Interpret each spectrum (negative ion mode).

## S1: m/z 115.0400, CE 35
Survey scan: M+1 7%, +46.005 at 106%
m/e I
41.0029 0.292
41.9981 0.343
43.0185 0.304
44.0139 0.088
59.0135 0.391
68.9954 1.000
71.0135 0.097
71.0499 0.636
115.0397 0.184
The ion is C5H7O3-. RT 11.6 min.
Peak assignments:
- m/z 115.0397 precursor
- m/z 71.0499 C4H7O- loss of CO2
- m/z 71.0135 C3H3O2- loss of C2H4O
- m/z 59.0135 C2H3O2- loss of C3H4O
- m/z 43.0185 C2H3O- loss of C3H4O2
- m/z 41.0029 C2HO- loss of C3H6O2

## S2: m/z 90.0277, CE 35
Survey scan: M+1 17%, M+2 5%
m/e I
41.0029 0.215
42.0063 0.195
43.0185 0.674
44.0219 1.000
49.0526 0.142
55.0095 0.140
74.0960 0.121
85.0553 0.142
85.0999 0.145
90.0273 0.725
The ion is C3H5O3-. What was isolated is the M+1 isotope of that ion. RT 11.7 min.

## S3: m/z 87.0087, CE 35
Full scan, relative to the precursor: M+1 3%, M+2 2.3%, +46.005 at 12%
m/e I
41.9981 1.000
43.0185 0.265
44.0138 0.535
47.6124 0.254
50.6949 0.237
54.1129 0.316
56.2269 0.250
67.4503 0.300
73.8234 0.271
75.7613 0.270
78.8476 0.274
The ion is C3H3O3-. Some main peaks are unassigned, so the spectrum may be mixed. RT 11.7 min.

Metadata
Organism or sample type: Homo sapiens
Mass spectrometer: Thermo Orbitrap Fusion Lumos Tribrid
Study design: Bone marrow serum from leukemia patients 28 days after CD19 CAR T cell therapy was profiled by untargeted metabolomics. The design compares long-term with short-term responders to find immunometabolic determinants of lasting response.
Method: HILIC negative
Clinical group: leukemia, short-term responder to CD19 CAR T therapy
Material: bone marrow serum
Treatment: CD19 CAR T cell therapy
Time: day 28 after CAR T infusion
Dataset: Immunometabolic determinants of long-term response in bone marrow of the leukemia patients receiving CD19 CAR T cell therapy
